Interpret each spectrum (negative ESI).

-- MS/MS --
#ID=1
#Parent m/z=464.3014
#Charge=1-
69.0346; 3 | 74.0249; 100 = C2H4NO2- | 75.0285; 7 | 244.2403; 3 | 403.3046; 6
-> Likely glycocholic acid, CC(CCC(=O)NCC(=O)O)C1CCC2C3C(O)CC4CC(O)CCC4(C)C3CC(O)C12C or a close isomer (C26H43NO6, [M-H]-). Estimated probability 0.79. RT 175 s. Collision energy 53.
Possible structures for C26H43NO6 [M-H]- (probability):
  glycohyocholic acid, CC(CCC(=O)NCC(=O)O)C1CCC2C3C(O)C(O)C4CC(O)CCC4(C)C3CCC12C: 8%
  glycocholic acid, CC(CCC(=O)NCC(=O)O)C1CCC2C3C(O)CC4CC(O)CCC4(C)C3CC(O)C12C: 5%
  CC(CCC(=O)NCC(=O)O)C1CCC2C3CC(O)C4CC(O)CCC4(C)C3CC(O)C12C: 4%
  CC(CCC(=O)NCC(=O)O)C1CCC2C3(O)CCC4CC(O)CCC4(C)C3CC(O)C12C: 3%
  not listed: 80%

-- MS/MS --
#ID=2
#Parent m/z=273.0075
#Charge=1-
81.9536; 10 | 90.0344; 5 | 98.9569; 8 | 133.0307; 49 = C8H5O2- | 134.0387; 100 = C8H6O2-• | 135.0786; 7 | 136.0441; 8 | 137.0260; 12 | 149.0617; 25 = C9H9O2- | 178.0278; 56 = C9H6O4-•
180.0344; 14 | 193.0513; 70 = C10H9O4- (SO3 lost) | 195.0569; 19
-> Likely formula C10H10O7S ([M-H]-, ion C10H9O7S-). This scan alone may not settle the call. Estimated probability 0.92. RT 176 s. Collision energy 53.
Possible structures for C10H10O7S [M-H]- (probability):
  ferulic acid 4-sulfate, COc1cc(C=CC(=O)O)ccc1OS(=O)(=O)O: 31%
  Isoferulic acid 3-sulfate, COc1ccc(C=CC(=O)O)cc1OS(=O)(=O)O: 5%
  COc1ccc(C=CC(=O)O)c(OS(=O)(=O)O)c1 (in silico): 4%
  not listed: 60%

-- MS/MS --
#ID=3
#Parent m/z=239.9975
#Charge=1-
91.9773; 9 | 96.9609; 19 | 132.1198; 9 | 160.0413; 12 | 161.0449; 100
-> The ion is C9H6NO5S-. This scan alone may not settle the call. Some main peaks are unassigned, so the spectrum may be mixed. RT 183 s. Collision energy 53.

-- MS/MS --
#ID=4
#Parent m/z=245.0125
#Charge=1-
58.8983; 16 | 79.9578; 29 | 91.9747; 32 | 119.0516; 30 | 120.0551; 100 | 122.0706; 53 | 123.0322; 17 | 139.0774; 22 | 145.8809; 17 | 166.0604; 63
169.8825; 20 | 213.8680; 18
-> Best ion formula, uncertain: C9H9O6S-. Some main peaks are unassigned, so the spectrum may be mixed. RT 189 s. Collision energy 53.

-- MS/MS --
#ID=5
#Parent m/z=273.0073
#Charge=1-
124.1203; 19 | 133.0309; 41 = C8H5O2- | 134.0386; 100 = C8H6O2-• | 142.1309; 16 | 149.0620; 25 = C9H9O2- | 178.0287; 78 = C9H6O4-• | 193.0514; 75 = C10H9O4- (SO3 lost) | 232.2399; 19 | 273.0065; 33 = C10H9O7S- precursor
-> Likely formula C10H10O7S ([M-H]-, ion C10H9O7S-). This scan alone may not settle the call. Estimated probability 0.92. RT 191 s. Collision energy 53.
Possible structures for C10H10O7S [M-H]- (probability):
  ferulic acid 4-sulfate, COc1cc(C=CC(=O)O)ccc1OS(=O)(=O)O: 31%
  Isoferulic acid 3-sulfate, COc1ccc(C=CC(=O)O)cc1OS(=O)(=O)O: 5%
  COc1ccc(C=CC(=O)O)c(OS(=O)(=O)O)c1 (in silico): 4%
  not listed: 60%

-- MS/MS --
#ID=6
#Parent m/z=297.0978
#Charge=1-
59.0136; 52 = C2H3O2- | 71.0141; 44 = C3H3O2- | 73.0510; 32 | 75.0091; 28 = C2H3O3- | 97.0052; 31 | 106.0436; 33 = C7H6O-• | 113.0058; 29 | 121.0673; 77 = C8H9O- | 122.0708; 100 | 243.8772; 31
-> Best ion formula, uncertain: C14H17O7-. Estimated probability 0.68. RT 195 s. Collision energy 53.
Possible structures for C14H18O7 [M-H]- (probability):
  Cc1cccc(C)c1OC1OC(C(=O)O)C(O)C(O)C1O: 17%
  not listed: 83%

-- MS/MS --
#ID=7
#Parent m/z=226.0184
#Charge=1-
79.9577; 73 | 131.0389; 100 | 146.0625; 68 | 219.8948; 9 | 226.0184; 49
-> Reads as calcium adduct ion (CaC11H8NO2-). Estimated probability 0.77. RT 195 s. Collision energy 53.

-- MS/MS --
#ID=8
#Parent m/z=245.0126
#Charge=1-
61.0163; 17 | 79.9578; 20 | 81.9536; 23 | 91.9757; 22 | 96.9607; 23 = HO4S- | 108.0230; 87 = C6H4O2-• | 119.0515; 59 = C8H7O- | 121.0670; 44 = C8H9O- | 125.0115; 21 | 152.0134; 100
165.0559; 33 = C9H9O3- (SO3 lost) | 167.0356; 88 = C8H7O4- (CH2O2S lost)
-> Likely formula C9H10O6S ([M-H]-, ion C9H9O6S-). Estimated probability 0.85. RT 196 s. Collision energy 53.
Possible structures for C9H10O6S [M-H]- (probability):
  2-[4-(sulfooxy)phenyl]propanoic acid, CC(C(=O)O)c1ccc(OS(=O)(=O)O)cc1: 23%
  3-(3-Hydroxyphenyl)propionic acid sulfate, O=C(O)CCc1cccc(OS(=O)(=O)O)c1: 8%
  not listed: 69%

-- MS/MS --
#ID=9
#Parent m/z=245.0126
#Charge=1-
79.9575; 17 | 80.0272; 16 = C5H4O-• | 81.9535; 15 | 91.9760; 25 | 96.9608; 15 = HO4S- | 108.0230; 100 = C6H4O2-• | 119.0514; 30 = C8H7O- | 121.0670; 26 = C8H9O- | 123.0463; 15 = C7H7O2- | 152.0125; 96 = C7H4O4-•
165.0572; 16 = C9H9O3- (SO3 lost) | 167.0359; 81 = C8H7O4- (CH2O2S lost)
-> Likely formula C9H10O6S ([M-H]-, ion C9H9O6S-). Estimated probability 0.85. RT 198 s. Collision energy 53.
Possible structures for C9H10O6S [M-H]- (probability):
  2-[4-(sulfooxy)phenyl]propanoic acid, CC(C(=O)O)c1ccc(OS(=O)(=O)O)cc1: 23%
  3-(3-Hydroxyphenyl)propionic acid sulfate, O=C(O)CCc1cccc(OS(=O)(=O)O)c1: 8%
  not listed: 69%

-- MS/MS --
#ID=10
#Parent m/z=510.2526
62.0291; 5 | 79.9577; 100 | 80.9655; 17 = HO3S- | 91.9748; 17 | 106.9820; 7 = C2H3O3S- | 124.0083; 8 = C2H6NO3S- | 234.2461; 6 | 254.0198; 6 | 444.2846; 6 | 497.3656; 7
510.2545; 92 = C26H40NO7S- precursor
-> Best ion formula, uncertain: C26H40NO7S-. Estimated probability 0.68. RT 198 s. Collision energy 53.

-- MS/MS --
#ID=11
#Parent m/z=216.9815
93.0354; 100 = C6H5O- | 96.9611; 5 = HO4S- | 115.0222; 37 | 137.0256; 25 = C7H5O3- (SO3 lost) | 216.9821; 7 = C7H5O6S- precursor
-> Best ion formula, uncertain: C7H5O6S-. Estimated probability 0.82. The spectrum may be mixed. RT 201 s. Collision energy 53.

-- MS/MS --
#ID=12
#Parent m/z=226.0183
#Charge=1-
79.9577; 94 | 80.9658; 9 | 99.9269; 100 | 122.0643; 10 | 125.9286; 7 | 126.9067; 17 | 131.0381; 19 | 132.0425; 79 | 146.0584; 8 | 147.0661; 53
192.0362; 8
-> Best ion formula, uncertain: C9H8NO4S-. This scan alone may not settle the call. RT 202 s. Collision energy 53.

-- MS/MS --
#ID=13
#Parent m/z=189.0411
66.9458; 24 | 83.0489; 29 | 91.9742; 53 | 99.0098; 62 = C4H3O3- (C3H6O3 lost) | 129.0205; 100 = C5H5O4- (C2H4O2 lost) | 189.0417; 33 = C7H9O6- precursor
-> Best ion formula, uncertain: C7H9O6-. Estimated probability 0.82. RT 202 s. Collision energy 53.

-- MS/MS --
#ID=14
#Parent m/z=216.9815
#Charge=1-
93.0354; 100 = C6H5O- | 95.0408; 4 | 98.9568; 3 | 137.0257; 25 = C7H5O3- (SO3 lost) | 139.0304; 5
-> Best ion formula, uncertain: C7H5O6S-. Estimated probability 0.80. RT 208 s. Collision energy 53.
Possible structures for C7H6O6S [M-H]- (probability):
  4-Hydroxybenzoic acid sulfate, O=C(O)c1ccc(OS(=O)(=O)O)cc1: 11%
  3-Hydroxybenzoic acid sulfate, O=C(O)c1cccc(OS(=O)(=O)O)c1: 10%
  not listed: 79%

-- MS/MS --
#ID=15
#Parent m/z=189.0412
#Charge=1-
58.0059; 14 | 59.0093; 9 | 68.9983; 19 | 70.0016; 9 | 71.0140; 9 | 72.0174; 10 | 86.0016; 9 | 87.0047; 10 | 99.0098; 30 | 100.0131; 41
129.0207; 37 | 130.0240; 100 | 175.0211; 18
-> Mass differences fit C2H4O2 to 129.0207. RT 211 s. Collision energy 53.

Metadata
Organism: Rattus norvegicus
Instrument: Thermo Q Exactive Orbitrap
Preparation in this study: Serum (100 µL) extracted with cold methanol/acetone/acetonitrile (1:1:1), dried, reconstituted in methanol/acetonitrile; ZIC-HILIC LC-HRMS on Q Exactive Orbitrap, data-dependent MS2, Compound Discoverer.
Treatment: fluoxetine
Material: serum
Time: 3 weeks treatment
Dose: 15 mg/kg/day
Health: control (group housed)
Data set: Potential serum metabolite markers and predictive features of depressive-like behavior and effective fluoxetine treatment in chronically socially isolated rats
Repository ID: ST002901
